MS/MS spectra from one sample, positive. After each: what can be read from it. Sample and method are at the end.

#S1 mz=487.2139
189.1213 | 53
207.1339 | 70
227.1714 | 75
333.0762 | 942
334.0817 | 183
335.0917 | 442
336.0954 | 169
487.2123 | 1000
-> Tentatively C=CC(C)(CCC=C(C)CO)OC1OC(COC2OCC(O)(CO)C2O)C(O)C(O)C1O or a related isomer (C21H36O11, [M+Na]+). Likely class: Fatty Acyls. Estimated probability 0.51. RT = 2.6 min.
Ranked candidates for C21H36O11 [M+Na]+: C=CC(C)(CCC=C(C)CO)OC1OC(COC2OCC(O)C(O)C2O)C(O)C(O)C1O: 14% | C=CC(C)(CCC=C(C)CO)OC1OC(COC2OCC(O)(CO)C2O)C(O)C(O)C1O: 5% | not listed: 81%
Assigned peaks: 207.1339 C11H20NaO2+ | 333.0762 C11H18NaO10+ | 335.0917 C11H20NaO10+ | 487.2123 C21H36NaO11+ precursor

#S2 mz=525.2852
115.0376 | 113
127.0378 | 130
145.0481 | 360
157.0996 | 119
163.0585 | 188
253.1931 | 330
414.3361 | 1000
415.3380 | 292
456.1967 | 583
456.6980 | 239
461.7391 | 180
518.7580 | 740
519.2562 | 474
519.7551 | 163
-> Low-mass fragments fit 157.0996 C12H13+, 115.0376 C5H7O3+. No formula scored well. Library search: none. RT = 3.4 min

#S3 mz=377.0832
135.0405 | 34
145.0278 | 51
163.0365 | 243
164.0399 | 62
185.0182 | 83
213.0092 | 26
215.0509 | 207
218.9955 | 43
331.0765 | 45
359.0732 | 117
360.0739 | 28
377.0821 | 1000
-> [M+Na]+ of C16H18O9, probably Chlorogenic Acid, O=C(C=Cc1ccc(O)c(O)c1)OC1CC(O)(C(=O)O)CC(O)C1O. Likely class: Organooxygen compounds. Estimated probability 0.71. RT = 2.1 min.
Ranked candidates for C16H18O9 [M+Na]+: Chlorogenic Acid, O=C(C=Cc1ccc(O)c(O)c1)OC1CC(O)(C(=O)O)CC(O)C1O: 71% | Cryptochlorogenic acid, O=C(C=Cc1ccc(O)c(O)c1)OC1C(O)CC(O)(C(=O)O)CC1O: 5% | 1-Caffeoylquinic acid, O=C(C=Cc1ccc(O)c(O)c1)OC1(C(=O)O)CC(O)C(O)C(O)C1: 3% | not listed: 21%
Assigned peaks: 135.0405 C6H8NaO2+ | 145.0278 C9H5O2+ | 163.0365 C9H7O3+ caffeoyl acylium | 185.0182 C9H6NaO3+ | 215.0509 C7H12NaO6+ | 331.0765 C15H16NaO7+ loss of CH2O2 | 377.0821 C16H18NaO9+ precursor

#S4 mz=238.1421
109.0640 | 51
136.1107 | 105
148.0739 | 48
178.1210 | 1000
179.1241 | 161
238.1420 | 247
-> Ion C13H20NO3+, likely [M+H]+ of C13H19NO3; structure open. Estimated probability 0.86. RT = 4.3 min.
Assigned peaks: 109.0640 C7H9O+ | 136.1107 C9H14N+ | 148.0739 C9H10NO+ loss of C4H10O2 | 178.1210 C11H16NO+ loss of C2H4O2 | 238.1420 C13H20NO3+ precursor

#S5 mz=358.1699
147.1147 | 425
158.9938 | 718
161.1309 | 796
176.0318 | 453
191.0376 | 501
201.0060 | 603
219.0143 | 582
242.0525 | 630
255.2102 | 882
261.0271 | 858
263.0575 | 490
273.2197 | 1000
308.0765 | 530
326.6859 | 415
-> Low-mass fragments fit 161.1309 C12H17+. No formula scored well. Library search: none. RT = 3.6 min

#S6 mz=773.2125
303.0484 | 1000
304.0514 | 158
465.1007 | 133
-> Tentatively CC1OC(OCC2OC(Oc3cc(O)c4c(=O)c(OC5OC(CO)C(O)C(O)C5O)c(-c5ccc(O)c(O)c5)oc4c3)C(O)C(O)C2O)C(O)C(O)C1O or a related isomer (C33H40O21, [M+H]+). Likely class: Flavonoids. Estimated probability 0.53. RT = 2.2 min.
Assigned peaks: 303.0484 C15H11O7+ | 465.1007 C21H21O12+

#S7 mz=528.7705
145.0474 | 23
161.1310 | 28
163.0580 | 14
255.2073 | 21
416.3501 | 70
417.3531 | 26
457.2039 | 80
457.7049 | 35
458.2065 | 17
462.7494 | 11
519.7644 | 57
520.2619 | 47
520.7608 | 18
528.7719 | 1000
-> Low-mass fragments fit 161.1310 C12H17+. No formula scored well. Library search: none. RT = 3.2 min

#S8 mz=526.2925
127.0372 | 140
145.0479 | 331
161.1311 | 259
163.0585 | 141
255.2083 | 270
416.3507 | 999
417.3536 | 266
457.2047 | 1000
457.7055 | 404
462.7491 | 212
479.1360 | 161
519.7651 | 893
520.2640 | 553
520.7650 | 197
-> Low-mass fragments fit 161.1311 C12H17+. No formula scored well. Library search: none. RT = 3.6 min

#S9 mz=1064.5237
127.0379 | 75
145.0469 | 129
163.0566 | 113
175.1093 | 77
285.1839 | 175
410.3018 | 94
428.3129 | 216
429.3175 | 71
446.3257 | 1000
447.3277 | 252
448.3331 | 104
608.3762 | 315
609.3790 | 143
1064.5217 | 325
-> Ion C50H82NO23+, likely [M+H]+ of C50H81NO23; structure open. RT = 3.1 min

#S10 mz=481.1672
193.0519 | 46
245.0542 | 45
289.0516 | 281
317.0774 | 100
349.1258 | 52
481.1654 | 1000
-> Best ion formula, uncertain: C21H30NaO11+. Estimated probability 0.71. RT = 3.1 min.
Assigned peaks: 349.1258 C18H21O7+ | 481.1654 C21H30NaO11+ precursor

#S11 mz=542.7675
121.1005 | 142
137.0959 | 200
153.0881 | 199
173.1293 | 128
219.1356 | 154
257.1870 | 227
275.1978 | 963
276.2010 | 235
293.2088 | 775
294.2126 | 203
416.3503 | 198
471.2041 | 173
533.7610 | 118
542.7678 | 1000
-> Low-mass fragments fit 137.0959 C9H13O+, 121.1005 C9H13+. No formula scored well. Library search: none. RT = 3.7 min

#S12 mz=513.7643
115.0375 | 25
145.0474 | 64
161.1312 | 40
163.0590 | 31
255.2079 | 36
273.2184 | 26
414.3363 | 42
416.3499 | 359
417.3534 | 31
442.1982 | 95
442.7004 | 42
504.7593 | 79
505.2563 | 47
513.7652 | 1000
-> Low-mass fragments fit 161.1312 C12H17+, 115.0375 C5H7O3+. No formula scored well. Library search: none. RT = 3.5 min

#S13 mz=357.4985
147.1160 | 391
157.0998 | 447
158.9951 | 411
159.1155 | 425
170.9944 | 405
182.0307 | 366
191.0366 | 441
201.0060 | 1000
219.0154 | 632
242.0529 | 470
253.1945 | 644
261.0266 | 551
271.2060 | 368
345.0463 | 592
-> Low-mass fragments fit 157.0998 C12H13+, 147.1160 C11H15+. No formula scored well. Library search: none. RT = 3.4 min

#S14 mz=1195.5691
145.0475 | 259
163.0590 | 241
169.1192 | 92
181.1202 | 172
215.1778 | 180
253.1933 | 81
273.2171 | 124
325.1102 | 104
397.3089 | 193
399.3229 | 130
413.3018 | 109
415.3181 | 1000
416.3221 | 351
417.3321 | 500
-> Tentatively CC(CCC1(O)OC2CC3C4CC=C5CC(OC6OC(CO)C(OC7OC(CO)C(O)C(OC8OCC(O)C(O)C8O)C7OC7OC(CO)C(O)C(O)C7O)C(O)C6O)CCC5(C)C4CCC3(C)C2C1C)COC1OC(CO)C(O)C(O)C1O or a related isomer (C56H92O28, [M+H-H2O]+). Likely class: Steroids and steroid derivatives. Estimated probability 0.52. RT = 3.3 min.
Assigned peaks: 145.0475 C6H9O4+ | 163.0590 C6H11O5+ | 181.1202 C11H17O2+ | 215.1778 C16H23+ | 253.1933 C19H25+ | 273.2171 C19H29O+ | 325.1102 C12H21O10+ | 397.3089 C27H41O2+ | 399.3229 C27H43O2+ | 413.3018 C27H41O3+ | 415.3181 C27H43O3+ | 417.3321 C27H45O3+

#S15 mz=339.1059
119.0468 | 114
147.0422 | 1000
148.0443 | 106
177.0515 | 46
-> Tentatively O=C(C=Cc1ccc(O)cc1)OC1CC(O)(C(=O)O)CC(O)C1O (C16H18O8, [M+H]+). Estimated probability 0.51. RT = 2.4 min.
Ranked candidates for C16H18O8 [M+H]+: O=C(C=Cc1ccc(O)cc1)OC1CC(O)(C(=O)O)CC(O)C1O: 51% | 4-P-Coumaroylquinic acid, O=C(C=Cc1ccc(O)cc1)OC1C(O)CC(O)(C(=O)O)CC1O: 12% | not listed: 37%
Assigned peaks: 147.0422 C9H7O2+

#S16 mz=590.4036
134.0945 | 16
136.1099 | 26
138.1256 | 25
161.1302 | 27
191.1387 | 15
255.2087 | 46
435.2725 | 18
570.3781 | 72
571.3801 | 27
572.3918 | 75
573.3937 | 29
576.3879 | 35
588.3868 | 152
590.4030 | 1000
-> Neutral losses: H2O to 572.3918. Low-mass fragments fit 134.0945 C9H12N+. No formula scored well. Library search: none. RT = 3.3 min

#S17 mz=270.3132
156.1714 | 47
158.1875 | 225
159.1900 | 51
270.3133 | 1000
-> Ion formula C18H40N+; adduct and structure open. A better scan would help confirm this. RT = 5.4 min

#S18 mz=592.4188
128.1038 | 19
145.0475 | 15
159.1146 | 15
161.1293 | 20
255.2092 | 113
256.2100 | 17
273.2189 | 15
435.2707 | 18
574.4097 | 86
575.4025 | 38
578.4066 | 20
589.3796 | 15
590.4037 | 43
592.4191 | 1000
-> Best ion formula, uncertain: C34H58NO7+. A better scan would help confirm this. RT = 3.6 min

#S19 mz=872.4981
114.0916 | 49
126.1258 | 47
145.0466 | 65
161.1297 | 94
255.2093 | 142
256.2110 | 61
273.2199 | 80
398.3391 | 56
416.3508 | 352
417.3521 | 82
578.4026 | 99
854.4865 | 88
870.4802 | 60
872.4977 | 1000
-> Ion C44H74NO16+, likely [M+H]+ of C44H73NO16; structure open. Likely class: Steroids and steroid derivatives. Estimated probability 0.95. RT = 3.5 min.
Ranked candidates for C44H73NO16 [M+H]+: CC1CCC2(NC1)OC1CC3C4CCC5CC(OC6OC(CO)C(OC7OC(CO)C(O)C(O)C7OC7OCC(O)C(O)C7O)C(O)C6O)CCC5(C)C4CCC3(C)C1C2C: 7% | CC1CCC2(NC1)OC1CC3C4CCC5CC(OC6OC(CO)C(O)C(OC7OCC(O)C(O)C7O)C6OC6OC(CO)C(O)C(O)C6O)CCC5(C)C4CCC3(C)C1C2C (in silico): 3% | not listed: 90%
Assigned peaks: 126.1258 C8H16N+ | 255.2093 C19H27+ | 273.2199 C19H29O+ | 398.3391 C27H44NO+ | 416.3508 C27H46NO2+ | 578.4026 C33H56NO7+ | 854.4865 C44H72NO15+ loss of H2O | 872.4977 C44H74NO16+ precursor

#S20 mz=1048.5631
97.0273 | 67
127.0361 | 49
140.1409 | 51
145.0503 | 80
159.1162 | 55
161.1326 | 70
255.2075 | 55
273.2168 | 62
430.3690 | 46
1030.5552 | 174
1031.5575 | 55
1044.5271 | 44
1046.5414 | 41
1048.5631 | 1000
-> Best ion formula, uncertain: C51H86NO21+. A better scan would help confirm this. Estimated probability 0.84. RT = 3.6 min.
Ranked candidates for C51H85NO21 [M+H]+: Commersonine, CC1CCC2C(C)C3C(CC4C5CCC6CC(OC7OC(CO)C(OC8OC(CO)C(O)C(OC9OC(CO)C(O)C(O)C9O)C8OC8OC(CO)C(O)C(O)C8O)C(O)C7O)CCC6(C)C5CCC43C)N2C1: 16% | CC1CCC2(NC1)OC1CC3C4CCC5CC(OC6OC(CO)C(OC7OC(CO)C(O)C(O)C7OC7OC(CO)C(O)C(O)C7O)C(O)C6OC6OC(C)C(O)C(O)C6O)CCC5(C)C4CCC3(C)C1C2C: 3% | not listed: 81%
Assigned peaks: 97.0273 C5H5O2+ | 145.0503 C9H7NO+• | 159.1162 C12H15+ | 255.2075 C19H27+ | 1030.5552 C51H84NO20+ loss of H2O | 1048.5631 C51H86NO21+ precursor

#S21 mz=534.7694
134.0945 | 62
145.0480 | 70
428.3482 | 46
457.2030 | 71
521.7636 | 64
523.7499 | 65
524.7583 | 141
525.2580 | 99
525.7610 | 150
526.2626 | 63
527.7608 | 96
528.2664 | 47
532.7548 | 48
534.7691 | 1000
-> Low-mass fragments fit 134.0945 C9H12N+. No formula scored well. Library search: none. RT = 3.3 min

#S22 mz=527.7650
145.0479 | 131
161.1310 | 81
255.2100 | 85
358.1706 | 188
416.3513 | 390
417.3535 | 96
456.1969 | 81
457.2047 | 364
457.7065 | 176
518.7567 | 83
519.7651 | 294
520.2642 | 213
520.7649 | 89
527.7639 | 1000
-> Low-mass fragments fit 161.1310 C12H17+. No formula scored well. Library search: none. RT = 3.4 min

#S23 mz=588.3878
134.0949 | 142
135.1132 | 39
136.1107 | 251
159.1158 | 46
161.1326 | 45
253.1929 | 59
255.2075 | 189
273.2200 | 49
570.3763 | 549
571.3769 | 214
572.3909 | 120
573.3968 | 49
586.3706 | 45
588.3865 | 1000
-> Neutral losses: H2O to 570.3763. Low-mass fragments fit 159.1158 C12H15+, 136.1107 C9H14N+, 134.0949 C9H12N+. No formula scored well. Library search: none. RT = 3.3 min

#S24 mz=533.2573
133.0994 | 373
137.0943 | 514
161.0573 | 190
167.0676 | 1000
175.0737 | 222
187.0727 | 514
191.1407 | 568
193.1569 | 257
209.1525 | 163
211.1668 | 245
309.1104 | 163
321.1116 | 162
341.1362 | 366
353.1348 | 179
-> Best ion formula, uncertain: C25H41O12+. Estimated probability 0.80. RT = 2.8 min.
Ranked candidates for C25H40O12 [M+H]+: CC1=CC(=O)CC(C)(C)C1C=CC(C)OC1OC(CO)C(O)C(O)C1OC1OC(CO)C(O)C(O)C1O: 15% | CC1=CC(=O)CC(C)(C)C1C=CC(C)OC1OC(COC2OC(CO)C(O)C(O)C2O)C(O)C(O)C1O: 12% | CC(=O)C=CC1=C(C)CC(OC2OC(COC3OC(CO)C(O)C(O)C3O)C(O)C(O)C2O)CC1(C)C: 9% | not listed: 64%
Assigned peaks: 133.0994 C10H13+ | 137.0943 C9H13O+ | 161.0573 C10H9O2+ | 175.0737 C11H11O2+ | 187.0727 C12H11O2+ | 191.1407 C13H19O+ | 193.1569 C13H21O+ | 209.1525 C13H21O2+ | 211.1668 C13H23O2+

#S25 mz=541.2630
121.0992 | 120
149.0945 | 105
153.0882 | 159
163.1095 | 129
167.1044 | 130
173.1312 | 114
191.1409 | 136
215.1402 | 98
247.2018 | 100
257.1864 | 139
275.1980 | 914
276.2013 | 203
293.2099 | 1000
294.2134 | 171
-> Ion C27H41O11+, likely [M+H]+ of C27H40O11; structure open. Estimated probability 0.77. RT = 3.8 min.
Assigned peaks: 121.0992 C9H13+ | 149.0945 C10H13O+ | 163.1095 C11H15O+ | 167.1044 C10H15O2+ | 173.1312 C13H17+ | 191.1409 C13H19O+ | 215.1402 C15H19O+ | 257.1864 C18H25O+ | 275.1980 C18H27O2+ | 293.2099 C18H29O3+

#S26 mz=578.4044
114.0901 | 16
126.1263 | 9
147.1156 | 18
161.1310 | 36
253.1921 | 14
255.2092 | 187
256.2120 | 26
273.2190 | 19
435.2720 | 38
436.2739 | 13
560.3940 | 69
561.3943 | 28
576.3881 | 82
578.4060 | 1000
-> Low-mass fragments fit 161.1310 C12H17+, 147.1156 C11H15+. No formula scored well. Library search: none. RT = 3.2 min

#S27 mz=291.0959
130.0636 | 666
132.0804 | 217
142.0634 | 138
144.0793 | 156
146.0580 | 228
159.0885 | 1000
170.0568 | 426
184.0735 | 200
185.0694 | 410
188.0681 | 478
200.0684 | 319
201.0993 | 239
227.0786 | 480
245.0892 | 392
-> Ion formula C14H15N2O5+; adduct and structure open. Likely class: Carboxylic acids and derivatives. Estimated probability 1.00. RT = 2.6 min.
Assigned peaks: 130.0636 C9H8N+ | 132.0804 C9H10N+ | 142.0634 C10H8N+ | 144.0793 C10H10N+ | 146.0580 C9H8NO+ | 170.0568 C8H10O4+• | 184.0735 C12H10NO+ | 185.0694 C11H9N2O+ | 188.0681 C11H10NO2+ | 200.0684 C12H10NO2+ loss of C2H5NO3 | 201.0993 C12H13N2O+ loss of C2H2O4 | 227.0786 C13H11N2O2+ loss of CH2O2 + H2O | 245.0892 C13H13N2O3+ loss of CH2O2

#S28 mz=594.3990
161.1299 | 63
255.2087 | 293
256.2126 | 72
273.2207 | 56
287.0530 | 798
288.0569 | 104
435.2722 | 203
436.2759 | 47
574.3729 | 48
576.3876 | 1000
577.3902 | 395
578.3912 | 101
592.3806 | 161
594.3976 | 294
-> Best ion formula, uncertain: C33H56NO8+. Likely class: Steroids and steroid derivatives. Estimated probability 0.85. RT = 3.0 min.
Assigned peaks: 255.2087 C19H27+ | 273.2207 C19H29O+ | 287.0530 C15H11O6+ | 435.2722 C25H39O6+ | 576.3876 C33H54NO7+ loss of H2O | 594.3976 C33H56NO8+ precursor

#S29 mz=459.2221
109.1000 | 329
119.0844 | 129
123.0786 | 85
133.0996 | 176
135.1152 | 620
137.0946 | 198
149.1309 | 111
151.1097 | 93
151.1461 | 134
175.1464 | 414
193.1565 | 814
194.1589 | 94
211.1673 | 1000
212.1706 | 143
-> Tentatively CC1=CC(=O)CC(C)(C)C1CCC(C)OC1OC(COC(=O)CC(=O)O)C(O)C(O)C1O or a related isomer (C22H34O10, [M+H]+). Likely class: Fatty Acyls. Estimated probability 0.68. RT = 3.3 min.
Ranked candidates for C22H34O10 [M+H]+: CC1=CC(=O)CC(C)(C)C1CCC(C)OC1OC(COC(=O)CC(=O)O)C(O)C(O)C1O: 68% | not listed: 32%
Assigned peaks: 109.1000 C8H13+ | 119.0844 C9H11+ | 123.0786 C8H11O+ | 133.0996 C10H13+ | 135.1152 C10H15+ | 137.0946 C9H13O+ | 149.1309 C11H17+ | 151.1097 C10H15O+ | 151.1461 C11H19+ | 175.1464 C13H19+ | 193.1565 C13H21O+ | 211.1673 C13H23O2+

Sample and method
Sample origin: Solanum lycopersicum
MS platform: maXis
Material: petiole
Method: maXis QTOF, C18, positive mode
Dataset: 3D Nightshade MaXis
